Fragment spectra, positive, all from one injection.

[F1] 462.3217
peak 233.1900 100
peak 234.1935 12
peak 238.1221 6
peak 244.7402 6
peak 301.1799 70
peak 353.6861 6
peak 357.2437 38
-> Ion formula probably C27H44NO5+. tR 388 s.
Peak assignments: 357.2437 = C23H33O3+; 301.1799 = C19H25O3+; 238.1221 = C16H16NO+; 233.1900 = C16H25O+

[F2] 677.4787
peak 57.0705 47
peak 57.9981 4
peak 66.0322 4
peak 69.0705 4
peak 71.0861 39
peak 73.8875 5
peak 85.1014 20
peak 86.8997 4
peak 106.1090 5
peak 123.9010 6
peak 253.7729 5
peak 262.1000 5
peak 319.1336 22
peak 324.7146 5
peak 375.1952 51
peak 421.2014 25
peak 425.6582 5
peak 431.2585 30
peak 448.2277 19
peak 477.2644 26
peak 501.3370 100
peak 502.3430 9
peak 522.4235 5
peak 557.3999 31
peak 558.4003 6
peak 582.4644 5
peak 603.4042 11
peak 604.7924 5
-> By mass alone: 85.1014 C6H13+, 71.0861 C5H11+, 57.0705 C4H9+. Candidate ion formulas, none certain: C43H65O6+ (84% of fragment height). tR 395 s.

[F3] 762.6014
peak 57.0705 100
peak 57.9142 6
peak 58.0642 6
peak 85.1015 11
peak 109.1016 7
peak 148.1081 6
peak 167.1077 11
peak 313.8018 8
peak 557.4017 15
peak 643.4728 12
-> Ion formula probably C42H85NO8P+. tR 423 s.
Peak assignments: 167.1077 = C10H15O2+; 109.1016 = C8H13+; 85.1015 = C6H13+; 58.0642 = C3H8N+; 57.0705 = C4H9+

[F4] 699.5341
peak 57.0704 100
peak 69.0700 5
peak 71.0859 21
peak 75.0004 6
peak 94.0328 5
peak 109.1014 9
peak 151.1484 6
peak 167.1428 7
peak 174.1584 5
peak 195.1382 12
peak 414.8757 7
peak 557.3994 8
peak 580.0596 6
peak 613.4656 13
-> By mass alone: 151.1484 C11H19+, 109.1014 C8H13+, 71.0859 C5H11+, 69.0700 C5H9+, 57.0704 C4H9+. tR 423 s.

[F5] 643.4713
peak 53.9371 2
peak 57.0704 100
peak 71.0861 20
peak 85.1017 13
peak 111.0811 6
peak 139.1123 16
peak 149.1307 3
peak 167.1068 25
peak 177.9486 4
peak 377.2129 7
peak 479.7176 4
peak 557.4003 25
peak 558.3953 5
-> By mass alone: 139.1123 C9H15O+, 111.0811 C7H11O+, 85.1017 C6H13+, 71.0861 C5H11+, 57.0704 C4H9+. Candidate ion formulas, none certain: C43H63O4+ (80% of fragment height). tR 423 s.

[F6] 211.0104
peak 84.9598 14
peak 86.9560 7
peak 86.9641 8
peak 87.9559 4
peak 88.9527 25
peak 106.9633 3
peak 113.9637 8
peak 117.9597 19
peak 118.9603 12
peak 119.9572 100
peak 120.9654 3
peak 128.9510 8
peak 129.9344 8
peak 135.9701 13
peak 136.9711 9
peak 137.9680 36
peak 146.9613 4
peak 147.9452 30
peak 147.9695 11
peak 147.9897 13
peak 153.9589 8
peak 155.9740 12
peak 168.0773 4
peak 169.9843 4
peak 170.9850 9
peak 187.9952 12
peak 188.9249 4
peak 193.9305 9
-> Likely inorganic or metal-containing ion. tR 498 s.

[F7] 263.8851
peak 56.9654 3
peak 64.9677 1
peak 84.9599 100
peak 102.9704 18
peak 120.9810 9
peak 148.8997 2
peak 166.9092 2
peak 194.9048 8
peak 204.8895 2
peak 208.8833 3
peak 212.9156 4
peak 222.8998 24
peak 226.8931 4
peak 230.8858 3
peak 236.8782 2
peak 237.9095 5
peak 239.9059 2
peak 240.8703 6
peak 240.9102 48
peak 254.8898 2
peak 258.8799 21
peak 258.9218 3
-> Likely inorganic or metal-containing ion. tR 504 s.

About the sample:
Source given for the study: environmental samples
Mass spectrometer: Q Exactive
Preparation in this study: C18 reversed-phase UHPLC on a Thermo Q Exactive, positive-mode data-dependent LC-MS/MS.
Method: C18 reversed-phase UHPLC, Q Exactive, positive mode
Dataset: EMP 500 Metabolomics
